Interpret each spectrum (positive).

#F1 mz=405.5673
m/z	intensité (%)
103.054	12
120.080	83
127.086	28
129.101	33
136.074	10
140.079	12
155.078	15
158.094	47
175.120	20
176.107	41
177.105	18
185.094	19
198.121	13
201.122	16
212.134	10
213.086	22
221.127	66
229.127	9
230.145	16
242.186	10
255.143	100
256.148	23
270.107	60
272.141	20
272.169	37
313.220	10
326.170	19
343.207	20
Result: Fragments with one fitting formula: 120.080 C8H10N+, 103.054 C8H7+. Often a marker: 120.080 (phenylalanine immonium); isomers are possible. No formula scored well. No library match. RT 201 s.

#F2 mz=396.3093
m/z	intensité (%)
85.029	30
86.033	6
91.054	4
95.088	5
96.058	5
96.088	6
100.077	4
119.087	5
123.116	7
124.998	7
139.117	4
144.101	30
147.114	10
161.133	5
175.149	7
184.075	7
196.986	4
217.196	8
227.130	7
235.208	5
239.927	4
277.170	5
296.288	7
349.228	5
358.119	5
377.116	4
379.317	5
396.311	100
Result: Ion formula probably C23H42NO4+. RT 360 s.

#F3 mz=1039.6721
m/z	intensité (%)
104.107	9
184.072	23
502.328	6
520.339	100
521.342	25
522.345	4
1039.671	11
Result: Ion formula probably C52H101N2O14P2+. Some main peaks are unassigned, so the spectrum may be mixed. RT 380 s.

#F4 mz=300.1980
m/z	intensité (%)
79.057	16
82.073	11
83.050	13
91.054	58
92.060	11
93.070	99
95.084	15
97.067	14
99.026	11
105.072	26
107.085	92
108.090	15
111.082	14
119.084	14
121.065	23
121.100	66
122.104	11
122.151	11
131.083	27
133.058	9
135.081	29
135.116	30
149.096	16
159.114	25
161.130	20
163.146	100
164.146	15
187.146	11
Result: Fragments with one fitting formula: 135.116 C10H15+, 107.085 C8H11+, 93.070 C7H9+, 91.054 C7H7+, 83.050 C5H7O+. Often a marker: 91.054 (benzyl or tropylium); isomers are possible. No formula scored well. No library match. RT 305 s.

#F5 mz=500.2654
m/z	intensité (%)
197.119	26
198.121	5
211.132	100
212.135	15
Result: Ion formula probably C28H38NO7+. A better scan would help confirm this. Estimated probability 0.64. RT 303 s.
Assigned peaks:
  211.132 C12H19O3+
  197.119 C14H15N+•

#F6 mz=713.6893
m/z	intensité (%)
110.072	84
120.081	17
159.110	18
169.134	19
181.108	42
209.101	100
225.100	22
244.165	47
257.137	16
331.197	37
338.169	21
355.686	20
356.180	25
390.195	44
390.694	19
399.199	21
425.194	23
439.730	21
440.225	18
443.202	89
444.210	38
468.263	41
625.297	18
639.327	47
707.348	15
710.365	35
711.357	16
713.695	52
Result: Fragments with one fitting formula: 120.081 C8H10N+. Often a marker: 120.081 (phenylalanine immonium); isomers are possible. No formula scored well. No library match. RT 204 s.

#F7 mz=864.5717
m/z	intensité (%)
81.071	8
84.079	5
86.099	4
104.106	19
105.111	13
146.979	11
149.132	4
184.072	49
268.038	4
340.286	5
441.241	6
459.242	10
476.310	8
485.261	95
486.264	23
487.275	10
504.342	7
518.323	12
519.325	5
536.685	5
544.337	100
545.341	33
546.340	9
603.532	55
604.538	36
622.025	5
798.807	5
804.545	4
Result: Ion formula probably C48H83NO10P+. Estimated probability 0.80. RT 404 s.
Assigned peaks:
  604.538 C35H75NO4P+
  603.532 C39H71O4+
  544.337 C28H51NO7P+
  518.323 C26H49NO7P+
  504.342 C26H51NO6P+
  476.310 C24H47NO6P+
  441.241 C30H33O3+
  184.072 C5H15NO4P+
  149.132 C11H17+
  146.979 C3HNO6+•
  104.106 C5H14NO+

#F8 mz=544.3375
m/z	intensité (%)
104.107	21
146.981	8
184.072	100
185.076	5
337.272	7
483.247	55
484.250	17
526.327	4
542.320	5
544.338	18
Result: Likely the lipid LPC 20:4 (C28H50NO7P, [M+H]+). Estimated probability 0.73. RT 378 s.
Assigned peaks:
  544.338 precursor
  526.327 C28H49NO6P+
  337.272 C21H37O3+
  184.072 C5H15NO4P+
  104.107 C5H14NO+

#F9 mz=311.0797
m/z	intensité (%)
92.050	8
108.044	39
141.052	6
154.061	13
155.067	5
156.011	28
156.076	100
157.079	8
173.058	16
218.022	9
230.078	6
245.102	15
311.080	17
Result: Likely Sulfadimethoxine, COc1cc(NS(=O)(=O)c2ccc(N)cc2)nc(OC)n1 (C12H14N4O4S, [M+H]+). Class: Benzene and substituted derivatives. Estimated probability 0.79. RT 228 s.
Possible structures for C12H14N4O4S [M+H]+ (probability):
  Sulfadimethoxine, COc1cc(NS(=O)(=O)c2ccc(N)cc2)nc(OC)n1: 0.79
  sulphamoprine, COc1cc(OC)nc(NS(=O)(=O)c2ccc(N)cc2)n1: 0.09
  Sulfadoxine, COc1ncnc(NS(=O)(=O)c2ccc(N)cc2)c1OC: 0.05
  none of these: 0.07
Assigned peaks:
  311.080 precursor
  245.102 C12H13N4O2+
  218.022 C6H8N3O4S+ (piece *S(=O)(=O)Nc1cc(OC)nc(OC)n1)
  173.058 C9H7N3O+•
  156.076 C6H10N3O2+ (piece *Nc1cc(OC)nc(OC)n1)
  156.011 C6H6NO2S+ (piece *S(=O)(=O)c1ccc(N)cc1)
  154.061 C6H8N3O2+ (piece *Nc1cc(OC)nc(OC)n1)
  108.044 C6H6NO+

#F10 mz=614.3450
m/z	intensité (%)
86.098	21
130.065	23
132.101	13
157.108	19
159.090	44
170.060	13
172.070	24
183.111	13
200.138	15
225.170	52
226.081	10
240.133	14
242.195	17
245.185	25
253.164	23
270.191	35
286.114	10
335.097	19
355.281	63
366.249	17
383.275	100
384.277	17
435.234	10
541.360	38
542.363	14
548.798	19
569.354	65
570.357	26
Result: Fragments with one fitting formula: 159.090 C10H11N2+, 130.065 C9H8N+. Often a marker: 159.090 (tryptophan immonium), 130.065 (indole methylene); isomers are possible. No formula scored well. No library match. RT 238 s.

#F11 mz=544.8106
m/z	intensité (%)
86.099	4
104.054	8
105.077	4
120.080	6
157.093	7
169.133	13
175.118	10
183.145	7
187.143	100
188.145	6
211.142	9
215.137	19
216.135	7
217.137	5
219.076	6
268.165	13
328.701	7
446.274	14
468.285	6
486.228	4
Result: Fragments with one fitting formula: 169.133 C9H17N2O+, 120.080 C8H10N+. No formula scored well. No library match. RT 212 s.

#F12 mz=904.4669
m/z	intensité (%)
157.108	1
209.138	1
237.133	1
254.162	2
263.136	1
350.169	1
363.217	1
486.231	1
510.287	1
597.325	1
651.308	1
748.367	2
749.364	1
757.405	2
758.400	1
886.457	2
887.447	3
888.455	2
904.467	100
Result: Ion formula probably C44H62N11O10+. Estimated probability 0.82. RT 208 s.
Assigned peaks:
  904.467 precursor
  886.457 C44H60N11O9+
  254.162 C13H22N2O3+•
  157.108 C6H13N4O+

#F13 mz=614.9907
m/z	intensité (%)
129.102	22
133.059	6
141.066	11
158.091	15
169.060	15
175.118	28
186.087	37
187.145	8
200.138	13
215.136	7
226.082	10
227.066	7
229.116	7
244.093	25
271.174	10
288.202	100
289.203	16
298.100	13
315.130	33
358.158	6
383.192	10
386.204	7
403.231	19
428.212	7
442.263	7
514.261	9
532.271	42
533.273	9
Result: Fragments with one fitting formula: 158.091 C6H12N3O2+, 129.102 C6H13N2O+. No formula scored well. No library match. RT 215 s.

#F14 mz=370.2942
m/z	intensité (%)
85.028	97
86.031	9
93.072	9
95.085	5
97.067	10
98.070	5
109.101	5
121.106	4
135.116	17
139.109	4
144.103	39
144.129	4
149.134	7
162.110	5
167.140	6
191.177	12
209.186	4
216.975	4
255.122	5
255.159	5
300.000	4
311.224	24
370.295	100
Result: Composition C21H40NO4+; not identified further. A better scan would help confirm this. Estimated probability 0.95. RT 348 s.
Assigned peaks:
  370.295 precursor
  255.159 C14H23O4+
  135.116 C10H15+
  109.101 C8H13+
  95.085 C7H11+
  85.028 C4H5O2+

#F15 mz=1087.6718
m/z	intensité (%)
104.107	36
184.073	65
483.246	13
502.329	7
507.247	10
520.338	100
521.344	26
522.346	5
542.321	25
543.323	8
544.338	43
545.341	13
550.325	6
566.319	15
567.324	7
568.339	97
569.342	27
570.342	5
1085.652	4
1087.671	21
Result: Composition C56H101N2O14P2+; not identified further. This ion alone may not settle the call. Some main peaks are unassigned, so the spectrum may be mixed. RT 381 s.

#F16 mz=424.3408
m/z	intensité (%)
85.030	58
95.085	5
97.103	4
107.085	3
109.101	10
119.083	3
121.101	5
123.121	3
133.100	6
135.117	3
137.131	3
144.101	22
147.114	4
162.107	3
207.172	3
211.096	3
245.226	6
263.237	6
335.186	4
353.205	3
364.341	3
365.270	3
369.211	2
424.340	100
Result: Ion formula probably C25H46NO4+. A better scan would help confirm this. RT 389 s.

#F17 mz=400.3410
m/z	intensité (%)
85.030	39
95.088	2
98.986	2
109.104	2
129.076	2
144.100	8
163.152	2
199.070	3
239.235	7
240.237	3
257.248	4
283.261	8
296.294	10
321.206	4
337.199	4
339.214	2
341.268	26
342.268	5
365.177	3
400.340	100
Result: Composition C23H46NO4+; not identified further. A better scan would help confirm this. RT 399 s.

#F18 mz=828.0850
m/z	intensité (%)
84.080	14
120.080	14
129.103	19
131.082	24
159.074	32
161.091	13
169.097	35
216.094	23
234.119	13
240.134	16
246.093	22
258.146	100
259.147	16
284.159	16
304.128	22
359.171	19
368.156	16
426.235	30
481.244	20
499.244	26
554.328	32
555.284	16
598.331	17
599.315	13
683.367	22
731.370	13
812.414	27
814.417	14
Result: Fragments with one fitting formula: 161.091 C6H13N2O3+, 120.080 C8H10N+, 84.080 C5H10N+. No formula scored well. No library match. RT 290 s.

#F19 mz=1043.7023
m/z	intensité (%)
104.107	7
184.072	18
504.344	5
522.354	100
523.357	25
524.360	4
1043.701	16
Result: Composition C52H105N2O14P2+; not identified further. Some main peaks are unassigned, so the spectrum may be mixed. RT 401 s.

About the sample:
Organism or sample type: Mus musculus
Acquired on: impact
Extract: methanol-water (1:1)
Method: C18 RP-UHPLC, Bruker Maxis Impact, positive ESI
Health: colorectal cancer
Material: caecum tissue
Project: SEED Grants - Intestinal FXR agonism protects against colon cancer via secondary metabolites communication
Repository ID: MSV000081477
